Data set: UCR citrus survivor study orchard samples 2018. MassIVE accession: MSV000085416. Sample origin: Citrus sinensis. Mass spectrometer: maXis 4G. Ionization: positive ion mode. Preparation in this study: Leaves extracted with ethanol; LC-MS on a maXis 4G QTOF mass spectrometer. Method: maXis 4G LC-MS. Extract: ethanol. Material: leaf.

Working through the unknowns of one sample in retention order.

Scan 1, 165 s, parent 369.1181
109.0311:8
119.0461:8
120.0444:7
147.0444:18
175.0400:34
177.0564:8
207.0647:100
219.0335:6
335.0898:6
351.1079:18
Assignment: Ion C17H21O9+, likely [M+H]+ of C17H20O9; structure open. A better scan would help confirm this.

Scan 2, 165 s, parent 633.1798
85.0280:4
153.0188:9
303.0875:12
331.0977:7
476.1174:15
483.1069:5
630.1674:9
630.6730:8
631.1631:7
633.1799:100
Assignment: Ion formula C28H34NaO15+; adduct and structure open.

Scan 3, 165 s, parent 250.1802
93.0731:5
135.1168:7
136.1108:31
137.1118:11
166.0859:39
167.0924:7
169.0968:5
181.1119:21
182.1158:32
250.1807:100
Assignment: Ion formula C15H24NO2+; adduct and structure open. A better scan would help confirm this.

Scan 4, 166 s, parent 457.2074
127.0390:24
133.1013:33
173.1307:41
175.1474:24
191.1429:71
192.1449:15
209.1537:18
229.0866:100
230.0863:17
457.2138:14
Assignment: Ion formula C22H33O10+; adduct and structure open. A better scan would help confirm this.

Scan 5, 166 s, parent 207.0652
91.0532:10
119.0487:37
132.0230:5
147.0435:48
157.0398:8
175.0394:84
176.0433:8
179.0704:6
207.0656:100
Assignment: Ion formula C11H11O4+; adduct and structure open. A better scan would help confirm this.

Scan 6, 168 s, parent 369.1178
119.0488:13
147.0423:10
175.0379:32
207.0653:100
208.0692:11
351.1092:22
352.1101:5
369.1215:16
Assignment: [M+H-H2O]+ of C17H22O10; a weak lead is Sinapoylhexoside, COc1cc(C=CC(=O)OC2OC(CO)C(O)C(O)C2O)cc(OC)c1O or something close to it. Likely class: Cinnamic acids and derivatives. A better scan would help confirm this.
Structure candidates for C17H22O10 [M+H-H2O]+, most likely first: COc1cc(C=CC(=O)OCC(O)C(O)C(O)C(O)C=O)cc(OC)c1O, p=0.15; COc1cc(C=CC(=O)OCC2OC(O)C(O)C(O)C2O)cc(OC)c1O, p=0.09; Sinapoylhexoside, COc1cc(C=CC(=O)OC2OC(CO)C(O)C(O)C2O)cc(OC)c1O, p=0.09; something else, p=0.67

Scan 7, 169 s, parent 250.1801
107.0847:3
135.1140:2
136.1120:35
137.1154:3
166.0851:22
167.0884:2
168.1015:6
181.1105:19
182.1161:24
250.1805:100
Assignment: Ion formula C15H24NO2+; adduct and structure open. A better scan would help confirm this.

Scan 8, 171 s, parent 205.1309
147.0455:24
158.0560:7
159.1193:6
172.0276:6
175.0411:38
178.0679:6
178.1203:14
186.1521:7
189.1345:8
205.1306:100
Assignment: Ion formula C10H18N2NaO+; adduct and structure open. A better scan would help confirm this.

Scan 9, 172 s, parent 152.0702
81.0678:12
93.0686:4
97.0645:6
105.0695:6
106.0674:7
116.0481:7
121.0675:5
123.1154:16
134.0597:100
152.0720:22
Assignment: Ion C8H10NO2+, likely [M+H]+ of C8H9NO2; structure open. A better scan would help confirm this.
Structure candidates for C8H9NO2 [M+H]+, most likely first: N-Methylanthranilic Acid, CNc1ccccc1C(=O)O, p=0.17; something else, p=0.83

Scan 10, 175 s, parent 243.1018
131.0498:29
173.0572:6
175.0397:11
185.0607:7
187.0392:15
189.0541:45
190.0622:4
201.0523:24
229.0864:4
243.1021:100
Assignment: Ion formula C15H15O3+; adduct and structure open. A better scan would help confirm this.

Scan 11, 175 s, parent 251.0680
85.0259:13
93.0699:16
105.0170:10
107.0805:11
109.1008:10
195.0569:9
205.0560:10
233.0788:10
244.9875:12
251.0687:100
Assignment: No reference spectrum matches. Formula: undetermined. Small ions: 109.1008 C8H13+, 107.0805 C3H11N2O2+, 93.0699 C7H9+.

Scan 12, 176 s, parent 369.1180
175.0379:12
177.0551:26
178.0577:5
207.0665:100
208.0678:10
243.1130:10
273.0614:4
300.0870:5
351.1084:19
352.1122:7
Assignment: Ion formula C17H21O9+; adduct and structure open. A better scan would help confirm this.

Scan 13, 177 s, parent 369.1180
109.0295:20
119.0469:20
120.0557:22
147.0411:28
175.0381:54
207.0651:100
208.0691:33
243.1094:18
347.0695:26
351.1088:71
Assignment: Ion C17H21O9+, likely [M+H]+ of C17H20O9; structure open.

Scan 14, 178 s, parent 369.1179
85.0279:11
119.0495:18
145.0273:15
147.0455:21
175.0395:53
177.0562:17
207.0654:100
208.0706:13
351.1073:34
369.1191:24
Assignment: [M+H-H2O]+ of C17H22O10; a weak lead is Sinapoylhexoside, COc1cc(C=CC(=O)OC2OC(CO)C(O)C(O)C2O)cc(OC)c1O or something close to it. Likely class: Cinnamic acids and derivatives.
Structure candidates for C17H22O10 [M+H-H2O]+, most likely first: COc1cc(C=CC(=O)OCC(O)C(O)C(O)C(O)C=O)cc(OC)c1O, p=0.17; COc1cc(C=CC(=O)OCC2OC(O)C(O)C(O)C2O)cc(OC)c1O, p=0.11; Sinapoylhexoside, COc1cc(C=CC(=O)OC2OC(CO)C(O)C(O)C2O)cc(OC)c1O, p=0.10; something else, p=0.62

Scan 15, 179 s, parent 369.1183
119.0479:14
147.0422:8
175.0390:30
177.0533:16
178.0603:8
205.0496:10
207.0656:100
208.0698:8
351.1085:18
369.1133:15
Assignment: Ion C17H21O9+, likely [M+H]+ of C17H20O9; structure open.

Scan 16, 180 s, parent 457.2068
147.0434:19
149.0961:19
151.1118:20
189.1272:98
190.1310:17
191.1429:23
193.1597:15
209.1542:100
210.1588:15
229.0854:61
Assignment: Ion C22H33O10+, likely [M+H]+ of C22H32O10; structure open.
Structure candidates for C22H32O10 [M+H]+, most likely first: CC1=CC(=O)CC(C)(C)C1C=CC(C)OC1OC(COC(=O)CC(=O)O)C(O)C(O)C1O (in silico), p=0.19; something else, p=0.81

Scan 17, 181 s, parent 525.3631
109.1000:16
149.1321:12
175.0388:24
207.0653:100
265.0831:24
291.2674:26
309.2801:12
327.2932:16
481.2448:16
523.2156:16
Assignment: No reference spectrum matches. Formula: undetermined. Small ions: 149.1321 C11H17+.

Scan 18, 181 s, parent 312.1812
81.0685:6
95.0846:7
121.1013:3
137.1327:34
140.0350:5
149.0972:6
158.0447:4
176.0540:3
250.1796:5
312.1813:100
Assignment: Ion formula C16H26NO5+; adduct and structure open. A better scan would help confirm this.
Structure candidates for C16H25NO5 [M+H]+, most likely first: CC(=O)OC(CC(=O)NCC=C(C)CCC=C(C)C)C(=O)O, p=0.15; CC(=O)OC(CC(=O)O)C(=O)NCC=C(C)CCC=C(C)C, p=0.06; CC(=O)OC(=O)CC(O)C(=O)NCC=C(C)CCC=C(C)C, p=0.03; something else, p=0.76

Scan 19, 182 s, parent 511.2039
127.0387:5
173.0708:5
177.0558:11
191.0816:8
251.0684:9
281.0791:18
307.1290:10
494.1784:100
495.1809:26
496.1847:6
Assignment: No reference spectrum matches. Tentative formulas, best first: C25H30F3N2O6+, score 0.45; C23H35N4O5S2+, score 0.24. Small ions: 127.0387 C6H7O3+.

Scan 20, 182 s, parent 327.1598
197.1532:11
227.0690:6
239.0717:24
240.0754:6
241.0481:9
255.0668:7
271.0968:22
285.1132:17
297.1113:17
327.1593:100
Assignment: Ion C20H23O4+, likely [M+H]+ of C20H22O4; structure open.

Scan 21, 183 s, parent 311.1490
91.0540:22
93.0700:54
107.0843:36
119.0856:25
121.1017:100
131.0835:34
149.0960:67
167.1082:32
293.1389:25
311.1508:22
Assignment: Ion formula C16H23O6+; adduct and structure open. A better scan would help confirm this.

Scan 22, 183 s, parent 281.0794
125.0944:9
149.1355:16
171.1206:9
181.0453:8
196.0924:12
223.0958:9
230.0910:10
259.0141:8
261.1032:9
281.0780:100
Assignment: Tentative composition C15H14NaO4+. A better scan would help confirm this.

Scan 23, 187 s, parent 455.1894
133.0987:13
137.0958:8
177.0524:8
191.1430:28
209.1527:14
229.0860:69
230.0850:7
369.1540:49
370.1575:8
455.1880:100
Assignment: Ion C20H32NaO10+, likely [M+Na]+ of C20H32O10; structure open. A better scan would help confirm this.

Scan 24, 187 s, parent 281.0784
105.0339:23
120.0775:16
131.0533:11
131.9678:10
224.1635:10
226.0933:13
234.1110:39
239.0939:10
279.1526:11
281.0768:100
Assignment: Tentative composition C15H14NaO4+. A better scan would help confirm this.

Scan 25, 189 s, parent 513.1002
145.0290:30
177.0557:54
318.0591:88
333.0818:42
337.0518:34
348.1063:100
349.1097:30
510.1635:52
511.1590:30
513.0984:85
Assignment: Ion formula C23H22NaO12+; adduct and structure open. A better scan would help confirm this.

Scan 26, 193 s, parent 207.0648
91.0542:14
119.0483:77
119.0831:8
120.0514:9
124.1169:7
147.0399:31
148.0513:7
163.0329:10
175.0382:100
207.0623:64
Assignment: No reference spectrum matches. Formula: undetermined. Neutral losses: CH4O to 175.0382. Small ions: 91.0542 C7H7+.

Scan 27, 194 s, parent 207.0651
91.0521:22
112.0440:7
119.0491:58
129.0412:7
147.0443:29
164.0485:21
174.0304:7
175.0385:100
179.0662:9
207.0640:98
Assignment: Tentatively Sinapic acid, COc1cc(C=CC(=O)O)cc(OC)c1O (C11H12O5, [M+H-H2O]+). A better scan would help confirm this.
Structure candidates for C11H12O5 [M+H-H2O]+, most likely first: Sinapic acid, COc1cc(C=CC(=O)O)cc(OC)c1O, p=0.55; something else, p=0.45

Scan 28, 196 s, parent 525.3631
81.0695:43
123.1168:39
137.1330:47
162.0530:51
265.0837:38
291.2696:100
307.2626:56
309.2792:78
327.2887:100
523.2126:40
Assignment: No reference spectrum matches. Formula: undetermined. Small ions: 123.1168 C9H15+, 81.0695 C6H9+.

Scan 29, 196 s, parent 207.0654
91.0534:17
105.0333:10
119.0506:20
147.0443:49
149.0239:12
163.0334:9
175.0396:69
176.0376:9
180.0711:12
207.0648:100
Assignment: Ion formula C11H11O4+; adduct and structure open. A better scan would help confirm this.

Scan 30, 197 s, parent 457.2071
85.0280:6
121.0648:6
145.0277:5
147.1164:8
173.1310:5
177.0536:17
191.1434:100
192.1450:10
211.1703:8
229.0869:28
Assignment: Ion C22H33O10+, likely [M+H]+ of C22H32O10; structure open.
Structure candidates for C22H32O10 [M+H]+, most likely first: CC1=CC(=O)CC(C)(C)C1C=CC(C)OC1OC(COC(=O)CC(=O)O)C(O)C(O)C1O (in silico), p=0.15; something else, p=0.85

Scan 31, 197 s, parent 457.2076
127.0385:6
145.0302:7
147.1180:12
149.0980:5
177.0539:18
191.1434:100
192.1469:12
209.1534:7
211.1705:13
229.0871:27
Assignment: Tentative composition C22H33O10+. A better scan would help confirm this.

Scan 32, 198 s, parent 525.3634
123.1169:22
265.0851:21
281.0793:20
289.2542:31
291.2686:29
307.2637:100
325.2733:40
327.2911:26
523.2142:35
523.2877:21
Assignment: Tentative composition C26H53O10+. A better scan would help confirm this.

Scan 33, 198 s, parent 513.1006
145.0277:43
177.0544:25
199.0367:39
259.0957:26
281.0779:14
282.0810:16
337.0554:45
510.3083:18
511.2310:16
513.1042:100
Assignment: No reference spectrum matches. Formula: undetermined.

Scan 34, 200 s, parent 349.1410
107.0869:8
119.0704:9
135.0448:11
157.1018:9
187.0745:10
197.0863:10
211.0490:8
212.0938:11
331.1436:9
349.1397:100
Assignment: Tentative composition C20H22NaO4+.
